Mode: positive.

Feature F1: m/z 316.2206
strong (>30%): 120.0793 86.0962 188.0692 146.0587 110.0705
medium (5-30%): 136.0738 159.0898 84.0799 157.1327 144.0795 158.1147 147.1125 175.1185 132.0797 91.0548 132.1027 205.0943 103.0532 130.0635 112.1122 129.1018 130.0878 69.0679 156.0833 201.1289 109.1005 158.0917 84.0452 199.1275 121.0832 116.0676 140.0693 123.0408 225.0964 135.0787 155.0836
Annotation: Likely formula C15H29N3O4 ([M+H]+, ion C15H30N3O4+). This scan alone may not settle the call. Estimated probability 0.79. Eluted at 3.2 min.
Peak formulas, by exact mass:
  84.0799 C5H10N+
  86.0962 C5H12N+
  103.0532 C8H7+
  109.1005 C8H13+
  110.0705 C5H8N3+
  112.1122 C7H14N+
  120.0793 C8H10N+
  129.1018 C6H13N2O+
  130.0635 C9H8N+
  132.0797 C9H10N+
  140.0693 C7H10NO2+
  144.0795 C10H10N+
  146.0587 C9H8NO+
  147.1125 C6H15N2O2+
  157.1327 C8H17N2O+
  158.0917 C6H12N3O2+
  159.0898 C10H11N2+
Ranked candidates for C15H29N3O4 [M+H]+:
  Leu-Ala-Leu, CC(C)CC(N)C(=O)NC(C)C(=O)NC(CC(C)C)C(=O)O: 0.10
  something else: 0.90

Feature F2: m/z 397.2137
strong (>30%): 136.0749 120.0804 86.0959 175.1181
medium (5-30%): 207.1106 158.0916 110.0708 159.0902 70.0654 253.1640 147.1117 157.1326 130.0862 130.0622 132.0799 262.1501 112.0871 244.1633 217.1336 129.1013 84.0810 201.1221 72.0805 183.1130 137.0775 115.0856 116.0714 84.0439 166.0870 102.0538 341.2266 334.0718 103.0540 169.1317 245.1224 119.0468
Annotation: Low-mass fragments fit 159.0902 C10H11N2+, 158.0916 C6H12N3O2+, 157.1326 C8H17N2O+, 147.1117 C6H15N2O2+, 136.0749 C8H10NO+, 132.0799 C9H10N+, 130.0862 C6H12NO2+, 120.0804 C8H10N+, 115.0856 C5H11N2O+, 110.0708 C5H8N3+, 103.0540 C8H7+, 102.0538 C4H8NO2+, 86.0959 C5H12N+, 84.0810 C5H10N+, 84.0439 C4H6NO+, 72.0805 C4H10N+, 70.0654 C4H8N+. Eluted at 3.2 min.

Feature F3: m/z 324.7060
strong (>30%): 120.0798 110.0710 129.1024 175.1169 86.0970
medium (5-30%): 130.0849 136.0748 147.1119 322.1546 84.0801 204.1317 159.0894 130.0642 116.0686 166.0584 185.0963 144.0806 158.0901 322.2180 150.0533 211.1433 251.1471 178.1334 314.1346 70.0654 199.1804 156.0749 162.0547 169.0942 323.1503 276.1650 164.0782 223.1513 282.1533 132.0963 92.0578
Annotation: Low-mass fragments fit 120.0798 C8H10N+, 84.0801 C5H10N+, 70.0654 C4H8N+. Eluted at 3.2 min.

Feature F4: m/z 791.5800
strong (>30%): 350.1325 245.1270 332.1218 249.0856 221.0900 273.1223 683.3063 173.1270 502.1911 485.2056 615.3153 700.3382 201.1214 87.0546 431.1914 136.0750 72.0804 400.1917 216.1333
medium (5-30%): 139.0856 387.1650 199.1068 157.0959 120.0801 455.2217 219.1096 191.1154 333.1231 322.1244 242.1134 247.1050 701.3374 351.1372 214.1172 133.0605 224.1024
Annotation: Low-mass fragments fit 136.0750 C8H10NO+, 120.0801 C8H10N+, 87.0546 C3H7N2O+, 72.0804 C4H10N+. Eluted at 3.3 min.

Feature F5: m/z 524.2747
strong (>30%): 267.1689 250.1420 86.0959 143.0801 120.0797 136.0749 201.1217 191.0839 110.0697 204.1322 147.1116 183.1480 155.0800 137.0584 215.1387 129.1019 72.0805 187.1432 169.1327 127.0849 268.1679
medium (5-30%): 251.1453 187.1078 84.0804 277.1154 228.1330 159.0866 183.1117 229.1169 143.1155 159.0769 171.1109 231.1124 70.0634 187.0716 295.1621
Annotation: Low-mass fragments fit 169.1327 C9H17N2O+, 147.1116 C6H15N2O2+, 143.0801 C6H11N2O2+, 136.0749 C8H10NO+, 129.1019 C6H13N2O+, 120.0797 C8H10N+, 86.0959 C5H12N+, 84.0804 C5H10N+, 72.0805 C4H10N+. Eluted at 3.3 min.

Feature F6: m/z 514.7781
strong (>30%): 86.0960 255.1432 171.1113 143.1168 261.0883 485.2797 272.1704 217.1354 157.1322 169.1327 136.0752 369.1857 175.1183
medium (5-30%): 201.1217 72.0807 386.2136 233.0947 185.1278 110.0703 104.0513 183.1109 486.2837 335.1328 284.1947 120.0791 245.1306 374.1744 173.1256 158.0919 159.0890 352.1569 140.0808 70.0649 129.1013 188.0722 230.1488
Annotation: Low-mass fragments fit 169.1327 C9H17N2O+, 140.0808 C6H10N3O+, 136.0752 C8H10NO+, 110.0703 C5H8N3+, 86.0960 C5H12N+, 72.0807 C4H10N+, 70.0649 C4H8N+. Eluted at 3.3 min.

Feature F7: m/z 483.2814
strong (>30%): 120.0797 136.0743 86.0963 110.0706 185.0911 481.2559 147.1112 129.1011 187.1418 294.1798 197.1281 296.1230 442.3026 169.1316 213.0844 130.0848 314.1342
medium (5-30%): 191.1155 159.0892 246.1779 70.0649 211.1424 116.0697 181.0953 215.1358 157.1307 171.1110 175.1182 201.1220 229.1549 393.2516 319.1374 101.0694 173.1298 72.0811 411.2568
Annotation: Low-mass fragments fit 120.0797 C8H10N+, 116.0697 C5H10NO2+, 110.0706 C5H8N3+, 86.0963 C5H12N+, 72.0811 C4H10N+, 70.0649 C4H8N+. Eluted at 3.3 min.

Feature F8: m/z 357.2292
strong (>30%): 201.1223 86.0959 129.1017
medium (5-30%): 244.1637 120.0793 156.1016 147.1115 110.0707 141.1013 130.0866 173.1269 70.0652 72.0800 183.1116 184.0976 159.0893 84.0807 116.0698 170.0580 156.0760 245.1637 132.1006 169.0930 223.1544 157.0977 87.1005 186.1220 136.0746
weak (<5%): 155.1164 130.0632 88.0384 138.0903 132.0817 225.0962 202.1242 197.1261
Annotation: Low-mass fragments fit 156.1016 C8H14NO2+, 156.0760 C6H10N3O2+, 147.1115 C6H15N2O2+, 129.1017 C6H13N2O+, 116.0698 C5H10NO2+, 110.0707 C5H8N3+, 86.0959 C5H12N+, 84.0807 C5H10N+, 72.0800 C4H10N+, 70.0652 C4H8N+. Eluted at 3.3 min.

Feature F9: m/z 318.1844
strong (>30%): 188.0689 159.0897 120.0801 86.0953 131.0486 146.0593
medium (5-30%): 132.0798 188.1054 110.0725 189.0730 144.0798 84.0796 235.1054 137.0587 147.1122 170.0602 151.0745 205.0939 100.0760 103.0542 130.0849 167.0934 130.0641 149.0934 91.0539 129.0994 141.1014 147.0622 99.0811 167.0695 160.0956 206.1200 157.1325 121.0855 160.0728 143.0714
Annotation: Low-mass fragments fit 147.1122 C6H15N2O2+, 144.0798 C10H10N+, 141.1014 C7H13N2O+, 132.0798 C9H10N+, 130.0641 C9H8N+, 120.0801 C8H10N+, 103.0542 C8H7+, 91.0539 C7H7+, 86.0953 C5H12N+, 84.0796 C5H10N+. Eluted at 3.3 min.

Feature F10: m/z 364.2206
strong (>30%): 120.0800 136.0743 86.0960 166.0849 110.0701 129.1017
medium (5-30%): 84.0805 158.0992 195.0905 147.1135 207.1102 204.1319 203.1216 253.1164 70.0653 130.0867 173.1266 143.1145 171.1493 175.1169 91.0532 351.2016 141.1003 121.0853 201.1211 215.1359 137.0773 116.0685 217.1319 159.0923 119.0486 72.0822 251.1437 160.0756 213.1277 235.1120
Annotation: Best ion formula, uncertain: C19H30N3O4+. Estimated probability 0.56. Eluted at 3.3 min.
Peak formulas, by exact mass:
  70.0653 C4H8N+
  84.0805 C5H10N+
  86.0960 C5H12N+
  91.0532 C7H7+
  110.0701 C5H8N3+
  119.0486 C8H7O+
  120.0800 C8H10N+
  129.1017 C6H13N2O+
  136.0743 C8H10NO+
  160.0756 C10H10NO+
  166.0849 C9H12NO2+
  173.1266 C8H17N2O2+
  195.0905 C13H11N2+
  217.1319 C13H17N2O+
  253.1164 C12H17N2O4+

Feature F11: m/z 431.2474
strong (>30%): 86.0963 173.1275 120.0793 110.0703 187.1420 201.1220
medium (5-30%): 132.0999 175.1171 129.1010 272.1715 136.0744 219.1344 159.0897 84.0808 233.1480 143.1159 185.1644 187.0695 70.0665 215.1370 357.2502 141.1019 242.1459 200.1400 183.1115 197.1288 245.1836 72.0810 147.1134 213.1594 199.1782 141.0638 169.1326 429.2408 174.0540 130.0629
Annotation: Likely formula C19H34N4O7 ([M+H]+, ion C19H35N4O7+). Estimated probability 0.88. Eluted at 3.4 min.
Peak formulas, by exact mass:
  72.0810 C4H10N+
  84.0808 C5H10N+
  86.0963 C5H12N+
  110.0703 C5H8N3+
  120.0793 C8H10N+
  129.1010 C6H13N2O+
  136.0744 C8H10NO+
  141.1019 C7H13N2O+
  169.1326 C9H17N2O+
  173.1275 C8H17N2O2+
  174.0540 C10H8NO2+
  175.1171 C6H15N4O2+
  183.1115 C9H15N2O2+
  185.1644 C10H21N2O+
  187.0695 C7H11N2O4+
  201.1220 C9H17N2O3+
  213.1594 C11H21N2O2+
  215.1370 C10H19N2O3+
  219.1344 C12H17N3O+•
  233.1480 C10H21N2O4+
  245.1836 C12H25N2O3+

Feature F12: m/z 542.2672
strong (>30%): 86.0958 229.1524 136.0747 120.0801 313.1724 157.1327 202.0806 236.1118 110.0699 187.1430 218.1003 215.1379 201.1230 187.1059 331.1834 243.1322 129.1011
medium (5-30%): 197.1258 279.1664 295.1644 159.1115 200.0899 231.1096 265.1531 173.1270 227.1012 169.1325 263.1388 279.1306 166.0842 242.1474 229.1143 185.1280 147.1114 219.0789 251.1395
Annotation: Likely formula C25H39N3O10 ([M+H]+, ion C25H40N3O10+). This scan alone may not settle the call. Estimated probability 0.80. Eluted at 3.4 min.
Peak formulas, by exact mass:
  86.0958 C5H12N+
  110.0699 C5H8N3+
  120.0801 C8H10N+
  129.1011 C6H13N2O+
  136.0747 C8H10NO+
  147.1114 C6H15N2O2+
  157.1327 C8H17N2O+
  159.1115 C7H15N2O2+
  169.1325 C9H17N2O+
  173.1270 C8H17N2O2+
  185.1280 C9H17N2O2+
  187.1059 C8H15N2O3+
  187.1430 C9H19N2O2+
  200.0899 C9H14NO4+
  201.1230 C9H17N2O3+
  202.0806 C7H12N3O4+
  215.1379 C10H19N2O3+
  218.1003 C9H16NO5+
  219.0789 C16H11O+
  227.1012 C10H15N2O4+
  229.1524 C11H21N2O3+
  236.1118 C9H18NO6+
  243.1322 C11H19N2O4+
  251.1395 C16H17N3+•
  263.1388 C14H19N2O3+
  265.1531 C14H21N2O3+
  295.1644 C15H23N2O4+
  331.1834 C15H27N2O6+
Ranked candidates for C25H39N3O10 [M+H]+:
  CCC(C)C(NC(=O)C(NCC(=O)C(O)C(O)C(O)CO)C(C)O)C(=O)NC(Cc1ccccc1)C(=O)O (in silico): 0.06
  CC(C)CC(NC(=O)C(NCC(=O)C(O)C(O)C(O)CO)C(C)O)C(=O)NC(Cc1ccccc1)C(=O)O (in silico): 0.05
  something else: 0.89

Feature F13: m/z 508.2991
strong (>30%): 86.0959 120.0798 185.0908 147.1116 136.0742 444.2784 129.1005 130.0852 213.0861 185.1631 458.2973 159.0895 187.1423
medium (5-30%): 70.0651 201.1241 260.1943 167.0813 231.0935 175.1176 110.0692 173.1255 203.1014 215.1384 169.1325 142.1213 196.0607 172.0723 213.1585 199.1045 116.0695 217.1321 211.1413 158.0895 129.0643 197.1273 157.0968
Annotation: Low-mass fragments fit 147.1116 C6H15N2O2+, 120.0798 C8H10N+, 116.0695 C5H10NO2+, 86.0959 C5H12N+, 70.0651 C4H8N+. Eluted at 3.4 min.

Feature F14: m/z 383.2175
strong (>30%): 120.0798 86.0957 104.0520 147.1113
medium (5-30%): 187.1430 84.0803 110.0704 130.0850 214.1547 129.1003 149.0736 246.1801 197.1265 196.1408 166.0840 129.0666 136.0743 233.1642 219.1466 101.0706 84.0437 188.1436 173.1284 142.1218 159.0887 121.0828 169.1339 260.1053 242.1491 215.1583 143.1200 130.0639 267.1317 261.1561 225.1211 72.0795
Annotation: Low-mass fragments fit 147.1113 C6H15N2O2+, 142.1218 C8H16NO+, 130.0639 C9H8N+, 120.0798 C8H10N+, 110.0704 C5H8N3+, 101.0706 C4H9N2O+, 86.0957 C5H12N+, 84.0803 C5H10N+, 84.0437 C4H6NO+. Eluted at 3.4 min.

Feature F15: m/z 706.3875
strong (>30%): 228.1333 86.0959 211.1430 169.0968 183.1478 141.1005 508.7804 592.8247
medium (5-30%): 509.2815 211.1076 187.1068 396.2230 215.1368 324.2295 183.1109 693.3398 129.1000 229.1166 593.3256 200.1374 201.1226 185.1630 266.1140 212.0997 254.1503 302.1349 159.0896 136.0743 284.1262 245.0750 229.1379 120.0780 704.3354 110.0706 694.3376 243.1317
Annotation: Low-mass fragments fit 110.0706 C5H8N3+, 86.0959 C5H12N+. Eluted at 3.4 min.

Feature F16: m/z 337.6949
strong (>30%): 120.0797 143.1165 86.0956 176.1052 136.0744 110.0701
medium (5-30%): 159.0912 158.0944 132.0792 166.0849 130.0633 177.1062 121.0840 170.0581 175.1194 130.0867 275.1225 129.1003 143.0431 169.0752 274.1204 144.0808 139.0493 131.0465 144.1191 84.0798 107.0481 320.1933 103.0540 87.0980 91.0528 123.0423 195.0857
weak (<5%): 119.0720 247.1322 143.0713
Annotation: Low-mass fragments fit 120.0797 C8H10N+, 110.0701 C5H8N3+, 103.0540 C8H7+, 86.0956 C5H12N+, 84.0798 C5H10N+. Eluted at 3.4 min.

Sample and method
Sample origin: Mus musculus
MS platform: maXis
Preparation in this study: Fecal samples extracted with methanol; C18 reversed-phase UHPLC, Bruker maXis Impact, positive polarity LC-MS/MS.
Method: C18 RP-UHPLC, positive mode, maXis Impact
Material: feces
Extract: methanol
Study: SEED Mouse Fecal
